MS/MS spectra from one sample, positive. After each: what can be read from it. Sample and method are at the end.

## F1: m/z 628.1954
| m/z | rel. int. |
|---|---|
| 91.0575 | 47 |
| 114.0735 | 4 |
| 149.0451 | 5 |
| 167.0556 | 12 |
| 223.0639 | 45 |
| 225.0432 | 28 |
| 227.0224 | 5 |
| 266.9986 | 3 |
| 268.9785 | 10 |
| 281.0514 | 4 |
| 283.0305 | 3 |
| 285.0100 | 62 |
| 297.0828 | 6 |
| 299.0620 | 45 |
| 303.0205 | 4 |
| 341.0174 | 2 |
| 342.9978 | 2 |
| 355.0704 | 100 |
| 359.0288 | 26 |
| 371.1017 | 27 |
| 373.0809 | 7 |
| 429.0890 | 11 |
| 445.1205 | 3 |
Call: Reads as siloxane background ion. Estimated probability 0.95. Retention time: 11.5 min.

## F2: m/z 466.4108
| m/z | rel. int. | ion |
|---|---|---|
| 83.0858 | 4 | C6H11+ |
| 85.1014 | 42 | C6H13+ |
| 87.0443 | 2 |  |
| 89.0599 | 100 |  |
| 95.0856 | 2 |  |
| 97.1014 | 4 |  |
| 99.1168 | 5 | C7H15+ |
| 107.0704 | 3 |  |
| 109.1015 | 2 |  |
| 117.0911 | 12 | C6H13O2+ |
| 130.0865 | 2 |  |
| 133.0861 | 70 |  |
| 141.1638 | 5 | C10H21+ |
| 145.0494 | 3 |  |
| 151.0967 | 6 | C6H15O4+ |
| 177.1124 | 14 |  |
| 195.1228 | 7 | C8H19O5+ |
| 199.2060 | 3 |  |
| 239.1494 | 68 | C10H23O6+ |
| 421.3093 | 2 |  |
| 449.3849 | 9 | C25H53O6+ (loss of NH3) |
Call: [M+NH4]+ of C25H52O6; a weak lead is CCCCCCCCCCCCCCCOCCOCCOCCOCCOCCO or something close to it. Likely class: Organooxygen compounds. Estimated probability 0.52. Retention time: 11.5 min.
Ranked candidates for C25H52O6 [M+NH4]+: CCCCCCCCCCCCCCCOCCOCCOCCOCCOCCO, p=52%; something else, p=48%

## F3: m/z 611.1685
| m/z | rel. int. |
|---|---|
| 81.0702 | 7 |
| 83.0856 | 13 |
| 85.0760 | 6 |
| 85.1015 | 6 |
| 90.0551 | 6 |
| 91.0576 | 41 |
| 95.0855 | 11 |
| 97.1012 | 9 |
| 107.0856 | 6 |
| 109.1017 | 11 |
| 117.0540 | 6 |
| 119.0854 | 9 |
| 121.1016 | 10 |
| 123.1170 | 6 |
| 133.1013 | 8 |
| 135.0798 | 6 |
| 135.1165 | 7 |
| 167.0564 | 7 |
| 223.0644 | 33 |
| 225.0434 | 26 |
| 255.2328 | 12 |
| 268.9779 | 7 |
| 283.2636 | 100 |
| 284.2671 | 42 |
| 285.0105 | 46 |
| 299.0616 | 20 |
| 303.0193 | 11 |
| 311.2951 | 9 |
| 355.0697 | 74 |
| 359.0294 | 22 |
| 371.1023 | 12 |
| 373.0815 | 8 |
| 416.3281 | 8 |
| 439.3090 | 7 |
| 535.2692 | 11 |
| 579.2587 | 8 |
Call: Reads as siloxane background ion. This scan alone may not settle the call. Estimated probability 0.93. Retention time: 11.5 min.

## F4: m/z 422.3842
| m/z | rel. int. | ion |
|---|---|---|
| 85.1014 | 18 | C6H13+ |
| 89.0599 | 98 |  |
| 95.0855 | 3 |  |
| 105.0700 | 2 |  |
| 107.0704 | 9 | C4H11O3+ |
| 109.1016 | 2 |  |
| 117.0546 | 3 |  |
| 130.0864 | 3 |  |
| 133.0861 | 52 |  |
| 151.0968 | 9 | C6H15O4+ |
| 177.1123 | 12 |  |
| 195.1230 | 100 | C8H19O5+ |
| 404.3036 | 2 |  |
| 405.3580 | 8 | C23H49O5+ (loss of NH3) |
Call: [M+NH4]+ of C23H48O5; a weak lead is 2-[2-[2-(2-pentadecoxyethoxy)ethoxy]ethoxy]ethanol, CCCCCCCCCCCCCCCOCCOCCOCCOCCO or something close to it. Likely class: Organooxygen compounds. Estimated probability 0.50. Retention time: 11.5 min.
Ranked candidates for C23H48O5 [M+NH4]+: 2-[2-[2-(2-pentadecoxyethoxy)ethoxy]ethoxy]ethanol, CCCCCCCCCCCCCCCOCCOCCOCCOCCO, p=50%; something else, p=50%

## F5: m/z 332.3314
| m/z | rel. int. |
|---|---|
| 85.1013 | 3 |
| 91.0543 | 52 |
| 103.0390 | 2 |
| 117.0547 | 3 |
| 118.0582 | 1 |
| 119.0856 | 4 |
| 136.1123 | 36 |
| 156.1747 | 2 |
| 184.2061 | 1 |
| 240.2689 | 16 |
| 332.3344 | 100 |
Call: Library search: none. Formula candidates: C23H42N+ 0.89. If C23H42N+: peaks explained: 240.2689 C16H34N+, 156.1747 C10H22N+, 136.1123 C9H14N+, 119.0856 C9H11+, 91.0543 C7H7+, 85.1013 C6H13+. Retention time: 11.6 min.

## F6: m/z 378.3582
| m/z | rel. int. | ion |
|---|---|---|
| 83.0857 | 3 |  |
| 85.1014 | 18 | C6H13+ |
| 89.0599 | 100 |  |
| 97.1013 | 3 |  |
| 107.0704 | 7 | C4H11O3+ |
| 130.0863 | 3 |  |
| 133.0861 | 26 |  |
| 151.0967 | 75 | C6H15O4+ |
| 361.3318 | 16 | C21H45O4+ (loss of NH3) |
Call: [M+NH4]+ of C21H44O4; a weak lead is 2-[2-(2-pentadecoxyethoxy)ethoxy]ethanol, CCCCCCCCCCCCCCCOCCOCCOCCO or something close to it. Estimated probability 0.66. Retention time: 11.6 min.
Ranked candidates for C21H44O4 [M+NH4]+: 2-[2-(2-pentadecoxyethoxy)ethoxy]ethanol, CCCCCCCCCCCCCCCOCCOCCOCCO, p=66%; something else, p=34%

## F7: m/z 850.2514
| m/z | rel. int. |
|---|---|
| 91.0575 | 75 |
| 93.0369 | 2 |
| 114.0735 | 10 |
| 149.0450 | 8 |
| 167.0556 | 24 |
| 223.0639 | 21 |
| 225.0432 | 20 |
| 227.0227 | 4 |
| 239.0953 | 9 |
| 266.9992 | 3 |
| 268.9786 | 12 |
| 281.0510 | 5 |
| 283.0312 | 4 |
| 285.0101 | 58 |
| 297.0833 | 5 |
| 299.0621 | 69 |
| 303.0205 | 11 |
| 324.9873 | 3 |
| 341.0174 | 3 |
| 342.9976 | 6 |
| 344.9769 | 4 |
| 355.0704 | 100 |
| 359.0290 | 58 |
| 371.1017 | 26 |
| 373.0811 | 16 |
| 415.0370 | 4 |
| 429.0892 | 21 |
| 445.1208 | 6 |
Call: Reads as siloxane background ion. Estimated probability 0.95. Retention time: 11.6 min.

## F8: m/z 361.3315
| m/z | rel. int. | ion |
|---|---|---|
| 81.0701 | 6 | C6H9+ |
| 82.8826 | 4 |  |
| 83.0857 | 4 | C6H11+ |
| 85.1013 | 31 | C6H13+ |
| 89.0598 | 100 |  |
| 91.0546 | 8 | C7H7+ |
| 91.0700 | 3 |  |
| 92.0577 | 4 |  |
| 93.0700 | 4 | C7H9+ |
| 95.0857 | 7 | C7H11+ |
| 97.0646 | 3 |  |
| 97.1009 | 6 | C7H13+ |
| 105.0702 | 5 | C8H9+ |
| 107.0701 | 7 | C4H11O3+ |
| 109.0649 | 3 |  |
| 109.1015 | 7 | C8H13+ |
| 120.0650 | 3 |  |
| 121.1019 | 4 |  |
| 122.9782 | 3 |  |
| 123.0808 | 3 |  |
| 123.1171 | 5 | C9H15+ |
| 129.0183 | 4 |  |
| 130.0867 | 4 |  |
| 133.0861 | 13 |  |
| 133.1012 | 5 | C10H13+ |
| 139.0746 | 4 |  |
| 149.0963 | 4 |  |
| 151.0967 | 28 | C6H15O4+ |
| 173.1319 | 3 |  |
| 189.0228 | 4 |  |
| 198.7650 | 3 |  |
| 269.3040 | 6 |  |
| 343.3045 | 4 |  |
| 346.0573 | 5 |  |
Call: Likely 2-[2-(2-pentadecoxyethoxy)ethoxy]ethanol, CCCCCCCCCCCCCCCOCCOCCOCCO or a close isomer (C21H44O4, [M+H]+). Estimated probability 0.71. Retention time: 11.7 min.
Ranked candidates for C21H44O4 [M+H]+: 2-[2-(2-pentadecoxyethoxy)ethoxy]ethanol, CCCCCCCCCCCCCCCOCCOCCOCCO, p=71%; something else, p=29%

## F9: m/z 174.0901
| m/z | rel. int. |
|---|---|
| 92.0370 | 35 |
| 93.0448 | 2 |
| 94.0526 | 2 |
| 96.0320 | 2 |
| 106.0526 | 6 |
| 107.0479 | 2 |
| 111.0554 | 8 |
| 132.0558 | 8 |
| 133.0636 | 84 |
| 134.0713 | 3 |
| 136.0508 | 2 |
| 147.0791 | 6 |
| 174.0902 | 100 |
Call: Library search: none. Formula: undetermined. Low-mass fragments fit 132.0558 C7H6N3+. Retention time: 11.7 min.

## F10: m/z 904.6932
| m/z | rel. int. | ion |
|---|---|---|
| 81.0702 | 3 |  |
| 91.9980 | 3 |  |
| 97.1013 | 10 | C7H13+ |
| 99.0802 | 4 |  |
| 101.0963 | 10 | C6H13O+ |
| 102.9786 | 3 |  |
| 115.0756 | 8 | C6H11O2+ |
| 115.1120 | 62 | C7H15O+ |
| 117.0911 | 38 | C6H13O2+ |
| 156.1387 | 5 | C9H18NO+ |
| 159.1381 | 4 | C9H19O2+ |
| 172.0391 | 4 |  |
| 173.1539 | 100 | C10H21O2+ |
| 175.1336 | 5 | C9H19O3+ |
| 231.1958 | 9 | C13H27O3+ |
| 319.7980 | 4 |  |
| 403.0930 | 4 |  |
| 472.5321 | 4 |  |
| 689.0854 | 4 |  |
Call: Best ion formula, uncertain: C46H98NO15+. Estimated probability 0.66. Retention time: 11.7 min.
Ranked candidates for C46H94O15 [M+NH4]+: CCCCOCC(C)OCC(C)OCC(C)OCC(C)OCC(C)OCC(C)OCC(C)OCC(C)OCC(C)OCC(C)OCC(C)OCC(C)OCC(C)OCC(C)O, p=43%; CCCCOC(C)COC(C)COC(C)COC(C)COC(C)COC(C)COC(C)COC(C)COC(C)COC(C)COC(C)COC(C)COC(C)COC(C)CO, p=9%; something else, p=48%

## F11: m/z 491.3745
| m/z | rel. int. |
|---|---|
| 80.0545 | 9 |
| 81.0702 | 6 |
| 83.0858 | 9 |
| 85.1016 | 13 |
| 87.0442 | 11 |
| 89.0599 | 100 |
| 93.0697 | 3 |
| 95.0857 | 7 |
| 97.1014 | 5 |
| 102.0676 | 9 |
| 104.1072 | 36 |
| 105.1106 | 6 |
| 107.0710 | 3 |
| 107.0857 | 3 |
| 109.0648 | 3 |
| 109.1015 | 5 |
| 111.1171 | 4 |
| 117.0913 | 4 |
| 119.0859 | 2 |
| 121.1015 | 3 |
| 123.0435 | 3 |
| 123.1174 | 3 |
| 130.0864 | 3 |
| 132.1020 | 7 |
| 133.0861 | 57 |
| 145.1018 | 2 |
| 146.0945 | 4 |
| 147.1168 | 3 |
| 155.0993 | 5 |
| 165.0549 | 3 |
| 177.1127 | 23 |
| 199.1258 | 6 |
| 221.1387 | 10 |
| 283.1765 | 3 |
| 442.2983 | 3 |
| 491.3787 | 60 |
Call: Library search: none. Formula: undetermined. Low-mass fragments fit 133.0861 C6H13O3+, 132.1020 C6H14NO2+, 109.1015 C8H13+, 104.1072 C5H14NO+, 97.1014 C7H13+, 95.0857 C7H11+, 89.0599 C4H9O2+, 87.0442 C4H7O2+, 85.1016 C6H13+, 83.0858 C6H11+, 81.0702 C6H9+. Possible markers: 133.0861 (polyethylene glycol unit), 104.1072 (choline), 89.0599 (polyethylene glycol unit). Retention time: 11.7 min.

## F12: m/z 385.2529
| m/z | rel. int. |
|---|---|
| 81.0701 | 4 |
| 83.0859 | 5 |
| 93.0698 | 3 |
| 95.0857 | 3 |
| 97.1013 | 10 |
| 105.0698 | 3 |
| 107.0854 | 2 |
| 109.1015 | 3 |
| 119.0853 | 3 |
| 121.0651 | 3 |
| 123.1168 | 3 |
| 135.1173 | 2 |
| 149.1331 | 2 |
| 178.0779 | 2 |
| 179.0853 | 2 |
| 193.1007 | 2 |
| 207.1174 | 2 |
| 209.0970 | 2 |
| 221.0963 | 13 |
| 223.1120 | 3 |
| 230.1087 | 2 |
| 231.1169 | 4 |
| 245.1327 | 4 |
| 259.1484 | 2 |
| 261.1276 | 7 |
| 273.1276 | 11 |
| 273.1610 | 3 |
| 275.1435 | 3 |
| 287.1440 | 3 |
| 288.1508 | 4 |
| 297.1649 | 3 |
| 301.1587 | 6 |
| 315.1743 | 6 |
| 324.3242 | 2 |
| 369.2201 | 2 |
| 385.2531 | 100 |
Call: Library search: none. Formula candidates: C28H33O+ 0.88; C20H37N2O3S+ 0.10. If C28H33O+: assigned ions: 315.1743 C23H23O+, 301.1587 C22H21O+, 297.1649 C23H21+, 287.1440 C21H19O+, 275.1435 C20H19O+, 273.1276 C20H17O+, 261.1276 C19H17O+, 259.1484 C20H19+, 245.1327 C19H17+, 231.1169 C18H15+, 223.1120 C16H15O+, 221.0963 C16H13O+, 209.0970 C15H13O+, 207.1174 C16H15+, 193.1007 C15H13+, 179.0853 C14H11+, 149.1331 C11H17+, 135.1173 C10H15+, 123.1168 C9H15+, 121.0651 C8H9O+, 119.0853 C9H11+, 109.1015 C8H13+, 107.0854 C8H11+, 105.0698 C8H9+, 97.1013 C7H13+, 95.0857 C7H11+, 93.0698 C7H9+, 83.0859 C6H11+, 81.0701 C6H9+. Retention time: 11.8 min.

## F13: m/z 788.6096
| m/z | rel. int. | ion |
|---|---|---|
| 85.1014 | 26 | C6H13+ |
| 87.0444 | 17 | C4H7O2+ |
| 89.0599 | 100 | C4H9O2+ |
| 93.0701 | 7 | C7H9+ |
| 95.0859 | 13 | C7H11+ |
| 97.1010 | 10 | C7H13+ |
| 107.0861 | 5 | C8H11+ |
| 109.1013 | 8 | C8H13+ |
| 117.0913 | 11 | C6H13O2+ |
| 119.0853 | 7 | C9H11+ |
| 133.0859 | 69 | C6H13O3+ |
| 177.1122 | 17 | C8H17O4+ |
| 184.0731 | 7 |  |
| 194.0497 | 6 |  |
| 313.2759 | 11 | C22H35N+• |
| 313.3109 | 8 | C20H41O2+ |
| 353.1193 | 5 |  |
Call: Likely formula C40H82O13 ([M+NH4]+, ion C40H86NO13+). Estimated probability 0.86. Retention time: 11.8 min.
Ranked candidates for C40H82O13 [M+NH4]+: CCCCCCCCCCCCCCCCOCCOCCOCCOCCOCCOCCOCCOCCOCCOCCOCCOCCO, p=34%; something else, p=66%

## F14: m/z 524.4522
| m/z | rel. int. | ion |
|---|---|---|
| 83.0859 | 6 | C6H11+ |
| 85.1014 | 15 | C6H13+ |
| 87.0442 | 2 |  |
| 89.0599 | 100 |  |
| 95.0857 | 2 |  |
| 97.1013 | 6 | C7H13+ |
| 99.1169 | 2 |  |
| 107.0703 | 3 |  |
| 111.1170 | 4 | C8H15+ |
| 117.0909 | 3 |  |
| 125.1325 | 2 |  |
| 130.0863 | 2 |  |
| 133.0860 | 50 |  |
| 177.1123 | 16 |  |
| 195.1227 | 4 |  |
| 239.1498 | 3 |  |
| 283.1753 | 13 | C12H27O7+ |
| 313.3099 | 5 |  |
| 357.3372 | 3 |  |
| 405.3269 | 3 |  |
| 437.3538 | 2 |  |
| 507.4262 | 17 | C28H59O7+ (loss of NH3) |
Call: [M+NH4]+ of C28H58O7; a weak lead is CCCCCCCCCCCCCCCCOCCOCCOCCOCCOCCOCCO or something close to it. Estimated probability 0.57. Retention time: 11.9 min.
Ranked candidates for C28H58O7 [M+NH4]+: CCCCCCCCCCCCCCCCOCCOCCOCCOCCOCCOCCO, p=57%; something else, p=43%

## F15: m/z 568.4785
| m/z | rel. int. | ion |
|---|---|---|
| 81.0701 | 8 | C6H9+ |
| 83.0858 | 9 | C6H11+ |
| 85.1014 | 9 | C6H13+ |
| 87.0443 | 2 |  |
| 89.0599 | 41 |  |
| 90.0551 | 100 |  |
| 93.0699 | 3 |  |
| 95.0856 | 8 | C7H11+ |
| 97.1013 | 11 | C7H13+ |
| 107.0859 | 4 |  |
| 109.1014 | 6 | C8H13+ |
| 111.1171 | 4 | C8H15+ |
| 117.0910 | 2 |  |
| 121.1012 | 7 | C9H13+ |
| 123.1169 | 6 | C9H15+ |
| 133.0860 | 22 |  |
| 135.1169 | 6 | C10H15+ |
| 137.1326 | 3 |  |
| 149.1326 | 4 | C11H17+ |
| 163.1483 | 3 |  |
| 177.1123 | 8 |  |
| 219.2108 | 5 | C16H27+ |
| 237.2218 | 4 |  |
| 266.2475 | 5 | C17H32NO+ |
| 294.2440 | 3 |  |
| 312.2541 | 3 |  |
| 313.3107 | 2 |  |
| 326.2695 | 37 |  |
| 327.2009 | 4 | C14H31O8+ |
| 340.2853 | 2 |  |
| 344.2800 | 15 |  |
| 551.4526 | 4 | C30H63O8+ (loss of NH3) |
Call: Best ion formula, uncertain: C30H66NO8+. Estimated probability 0.80. Retention time: 11.9 min.

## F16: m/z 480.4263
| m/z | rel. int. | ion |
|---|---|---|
| 83.0858 | 4 | C6H11+ |
| 85.1014 | 20 | C6H13+ |
| 87.0443 | 2 |  |
| 89.0599 | 100 |  |
| 97.1014 | 6 | C7H13+ |
| 99.1169 | 2 |  |
| 107.0703 | 3 |  |
| 111.1170 | 3 |  |
| 117.0910 | 2 |  |
| 130.0863 | 2 |  |
| 133.0861 | 51 |  |
| 151.0968 | 4 |  |
| 177.1124 | 10 |  |
| 195.1228 | 4 |  |
| 239.1494 | 19 | C10H23O6+ |
| 313.3102 | 4 |  |
| 463.4000 | 24 | C26H55O6+ (loss of NH3) |
Call: [M+NH4]+ of C26H54O6; a weak lead is 2-[2-[2-[2-(2-hexadecoxyethoxy)ethoxy]ethoxy]ethoxy]ethanol, CCCCCCCCCCCCCCCCOCCOCCOCCOCCOCCO or something close to it. Estimated probability 0.69. Retention time: 11.9 min.
Ranked candidates for C26H54O6 [M+NH4]+: 2-[2-[2-[2-(2-hexadecoxyethoxy)ethoxy]ethoxy]ethoxy]ethanol, CCCCCCCCCCCCCCCCOCCOCCOCCOCCOCCO, p=69%; something else, p=31%

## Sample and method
Source given for the study: environmental samples
Acquired on: Q Exactive
Study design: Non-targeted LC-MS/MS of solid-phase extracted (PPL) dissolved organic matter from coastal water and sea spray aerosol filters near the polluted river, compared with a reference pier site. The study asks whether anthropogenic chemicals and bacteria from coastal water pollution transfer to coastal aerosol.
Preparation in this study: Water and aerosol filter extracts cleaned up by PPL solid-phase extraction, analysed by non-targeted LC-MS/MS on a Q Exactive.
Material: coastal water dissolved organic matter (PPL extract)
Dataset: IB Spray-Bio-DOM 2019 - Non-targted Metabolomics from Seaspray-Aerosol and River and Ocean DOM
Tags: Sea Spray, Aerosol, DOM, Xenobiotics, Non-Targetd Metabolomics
